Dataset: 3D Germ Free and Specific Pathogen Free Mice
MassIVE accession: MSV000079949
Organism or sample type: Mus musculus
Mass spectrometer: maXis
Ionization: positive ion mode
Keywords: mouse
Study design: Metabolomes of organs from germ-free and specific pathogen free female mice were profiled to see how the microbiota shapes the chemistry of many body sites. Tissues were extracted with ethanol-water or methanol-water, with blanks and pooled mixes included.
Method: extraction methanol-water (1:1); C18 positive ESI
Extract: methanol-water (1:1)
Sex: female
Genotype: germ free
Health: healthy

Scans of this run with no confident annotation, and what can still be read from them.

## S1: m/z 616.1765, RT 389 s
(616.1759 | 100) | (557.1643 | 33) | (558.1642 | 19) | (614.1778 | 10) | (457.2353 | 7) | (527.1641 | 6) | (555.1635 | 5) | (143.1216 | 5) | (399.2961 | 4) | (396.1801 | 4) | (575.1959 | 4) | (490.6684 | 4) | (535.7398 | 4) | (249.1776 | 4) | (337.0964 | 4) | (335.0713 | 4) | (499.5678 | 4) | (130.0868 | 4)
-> Small ions: 130.0868 C6H12NO2+. No confident formula. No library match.

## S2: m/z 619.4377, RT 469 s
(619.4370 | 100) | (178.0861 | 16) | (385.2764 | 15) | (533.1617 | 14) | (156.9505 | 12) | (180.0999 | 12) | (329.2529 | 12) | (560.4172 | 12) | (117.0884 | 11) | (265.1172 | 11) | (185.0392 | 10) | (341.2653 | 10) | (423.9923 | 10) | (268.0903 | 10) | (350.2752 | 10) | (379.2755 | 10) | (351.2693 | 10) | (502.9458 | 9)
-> Tentative composition C31H64NaO10+. Another ion of the same compound would help confirm this.

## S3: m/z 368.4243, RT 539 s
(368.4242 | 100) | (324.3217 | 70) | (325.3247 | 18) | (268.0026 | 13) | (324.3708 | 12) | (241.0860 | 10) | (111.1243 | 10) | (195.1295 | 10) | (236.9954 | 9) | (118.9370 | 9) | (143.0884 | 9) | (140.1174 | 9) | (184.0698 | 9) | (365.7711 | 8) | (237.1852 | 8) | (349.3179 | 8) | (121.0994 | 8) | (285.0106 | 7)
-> Tentative composition C25H54N+. A better scan would help confirm this. Some main peaks are unassigned, so the spectrum may be mixed.

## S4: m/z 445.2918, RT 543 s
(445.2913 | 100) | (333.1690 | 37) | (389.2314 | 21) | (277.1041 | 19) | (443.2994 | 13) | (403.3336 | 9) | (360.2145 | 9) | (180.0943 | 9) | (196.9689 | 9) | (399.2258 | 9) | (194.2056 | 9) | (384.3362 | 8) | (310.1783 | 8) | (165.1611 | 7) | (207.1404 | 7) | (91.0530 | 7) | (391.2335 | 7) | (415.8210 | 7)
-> Tentative composition C25H42NaO5+. Another ion of the same compound would help confirm this.

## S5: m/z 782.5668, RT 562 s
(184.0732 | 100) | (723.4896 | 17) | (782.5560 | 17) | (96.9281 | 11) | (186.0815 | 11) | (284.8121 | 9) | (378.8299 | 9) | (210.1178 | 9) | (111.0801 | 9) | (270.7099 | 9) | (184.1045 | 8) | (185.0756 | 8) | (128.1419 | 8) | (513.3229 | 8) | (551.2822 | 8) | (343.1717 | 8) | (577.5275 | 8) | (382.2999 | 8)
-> Ion C44H81NO8P+, likely [M+H]+ of C44H80NO8P; structure open. Likely class: Glycerophospholipids.
Peak formulas, by exact mass: m/z 184.0732 C5H15NO4P+ | m/z 111.0801 C7H11O+

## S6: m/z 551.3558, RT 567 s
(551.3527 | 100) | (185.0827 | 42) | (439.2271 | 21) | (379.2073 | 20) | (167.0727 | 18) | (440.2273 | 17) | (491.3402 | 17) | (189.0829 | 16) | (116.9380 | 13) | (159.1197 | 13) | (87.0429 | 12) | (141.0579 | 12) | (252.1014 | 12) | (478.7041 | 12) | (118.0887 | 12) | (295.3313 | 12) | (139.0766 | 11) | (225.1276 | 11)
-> Tentative composition C29H52NaO8+. A better scan would help confirm this.

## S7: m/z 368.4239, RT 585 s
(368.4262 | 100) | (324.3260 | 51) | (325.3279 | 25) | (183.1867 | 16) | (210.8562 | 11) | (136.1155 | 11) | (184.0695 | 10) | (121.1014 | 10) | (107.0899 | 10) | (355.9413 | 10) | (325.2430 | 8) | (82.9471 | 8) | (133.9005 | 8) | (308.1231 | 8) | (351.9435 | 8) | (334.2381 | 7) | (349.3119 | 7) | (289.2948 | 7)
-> Tentative composition C25H54N+. A better scan would help confirm this. Some main peaks are unassigned, so the spectrum may be mixed.

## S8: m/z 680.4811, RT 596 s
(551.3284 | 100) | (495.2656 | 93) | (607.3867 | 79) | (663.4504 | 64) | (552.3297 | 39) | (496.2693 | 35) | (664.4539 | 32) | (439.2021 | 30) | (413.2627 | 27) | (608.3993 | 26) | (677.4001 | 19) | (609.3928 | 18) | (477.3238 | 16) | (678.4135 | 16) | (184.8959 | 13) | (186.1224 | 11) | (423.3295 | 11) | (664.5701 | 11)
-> [M+NH4]+ of C42H63O4P, probably Tris(2,4-di-tert-butylphenyl)phosphate, CC(C)(C)c1ccc(OP(=O)(Oc2ccc(C(C)(C)C)cc2C(C)(C)C)Oc2ccc(C(C)(C)C)cc2C(C)(C)C)c(C(C)(C)C)c1. Likely class: Organic phosphoric acids and derivatives.
Peak formulas, by exact mass: m/z 663.4504 C42H64O4P+ | m/z 608.3993 C38H57O4P+• | m/z 551.3284 C34H48O4P+ | m/z 495.2656 C30H40O4P+ | m/z 439.2021 C26H32O4P+
Ranked candidates for C42H63O4P [M+NH4]+: Tris(2,4-di-tert-butylphenyl)phosphate, CC(C)(C)c1ccc(OP(=O)(Oc2ccc(C(C)(C)C)cc2C(C)(C)C)Oc2ccc(C(C)(C)C)cc2C(C)(C)C)c(C(C)(C)C)c1 82% | other 18%

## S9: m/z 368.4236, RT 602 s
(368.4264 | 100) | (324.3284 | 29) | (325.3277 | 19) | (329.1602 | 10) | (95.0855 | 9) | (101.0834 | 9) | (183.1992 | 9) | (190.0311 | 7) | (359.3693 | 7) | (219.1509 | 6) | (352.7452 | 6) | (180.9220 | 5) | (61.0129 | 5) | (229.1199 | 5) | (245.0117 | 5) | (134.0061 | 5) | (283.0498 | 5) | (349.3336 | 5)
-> Tentative composition C25H54N+. A better scan would help confirm this.

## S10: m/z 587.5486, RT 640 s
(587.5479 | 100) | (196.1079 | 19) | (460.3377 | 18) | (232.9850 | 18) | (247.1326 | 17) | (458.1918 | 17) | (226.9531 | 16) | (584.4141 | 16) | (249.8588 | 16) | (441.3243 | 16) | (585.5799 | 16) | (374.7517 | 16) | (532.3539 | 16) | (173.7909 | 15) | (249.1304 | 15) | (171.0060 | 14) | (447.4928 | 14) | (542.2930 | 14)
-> Tentative composition C36H72N2NaO2+. Another ion of the same compound would help confirm this. Some main peaks are unassigned, so the spectrum may be mixed.

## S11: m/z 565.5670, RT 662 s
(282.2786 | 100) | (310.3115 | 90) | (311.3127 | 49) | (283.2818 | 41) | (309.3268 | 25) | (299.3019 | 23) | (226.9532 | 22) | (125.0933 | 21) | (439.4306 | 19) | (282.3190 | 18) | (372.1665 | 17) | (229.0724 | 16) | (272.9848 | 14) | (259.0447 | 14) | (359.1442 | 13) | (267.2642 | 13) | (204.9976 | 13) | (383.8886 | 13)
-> Tentative composition C36H73N2O2+. Some main peaks are unassigned, so the spectrum may be mixed.

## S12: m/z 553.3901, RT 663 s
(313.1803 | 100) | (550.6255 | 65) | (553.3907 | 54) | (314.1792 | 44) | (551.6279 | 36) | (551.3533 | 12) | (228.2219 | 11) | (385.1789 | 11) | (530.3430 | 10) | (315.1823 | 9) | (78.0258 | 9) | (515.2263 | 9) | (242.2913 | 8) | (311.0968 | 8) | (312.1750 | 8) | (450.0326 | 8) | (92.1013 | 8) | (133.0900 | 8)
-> Tentative composition C30H58NaO5S+. A better scan would help confirm this. Some main peaks are unassigned, so the spectrum may be mixed.

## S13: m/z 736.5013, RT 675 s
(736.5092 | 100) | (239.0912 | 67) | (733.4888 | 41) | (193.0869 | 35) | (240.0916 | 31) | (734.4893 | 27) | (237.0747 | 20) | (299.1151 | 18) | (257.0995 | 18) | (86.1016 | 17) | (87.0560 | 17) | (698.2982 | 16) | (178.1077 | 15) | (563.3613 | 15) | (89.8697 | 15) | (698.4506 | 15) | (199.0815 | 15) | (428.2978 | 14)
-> Small ions: 87.0560 C3H7N2O+. No confident formula. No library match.

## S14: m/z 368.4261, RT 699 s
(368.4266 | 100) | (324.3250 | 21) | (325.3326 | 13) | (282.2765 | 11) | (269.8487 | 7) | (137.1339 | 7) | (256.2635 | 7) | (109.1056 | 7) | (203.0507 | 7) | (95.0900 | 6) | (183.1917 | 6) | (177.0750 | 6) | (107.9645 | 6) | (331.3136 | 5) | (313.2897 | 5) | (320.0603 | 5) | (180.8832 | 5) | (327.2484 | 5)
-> Tentative composition C25H54N+. A better scan would help confirm this.

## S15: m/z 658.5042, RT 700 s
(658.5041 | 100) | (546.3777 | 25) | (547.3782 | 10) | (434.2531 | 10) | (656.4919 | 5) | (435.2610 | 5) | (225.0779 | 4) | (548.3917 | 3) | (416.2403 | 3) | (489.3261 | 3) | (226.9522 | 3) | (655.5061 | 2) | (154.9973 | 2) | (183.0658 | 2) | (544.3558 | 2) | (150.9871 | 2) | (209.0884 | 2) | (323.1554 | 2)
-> Candidate ion formulas, none certain: C40H68NO6+ (57% of fragment height). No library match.

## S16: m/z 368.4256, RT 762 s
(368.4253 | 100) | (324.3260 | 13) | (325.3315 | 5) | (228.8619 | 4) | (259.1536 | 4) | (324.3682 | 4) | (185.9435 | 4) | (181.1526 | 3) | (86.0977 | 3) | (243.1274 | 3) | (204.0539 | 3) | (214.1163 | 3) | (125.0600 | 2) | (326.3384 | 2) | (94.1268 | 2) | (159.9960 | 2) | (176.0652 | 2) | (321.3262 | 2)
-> Tentative composition C25H54N+. A better scan would help confirm this.
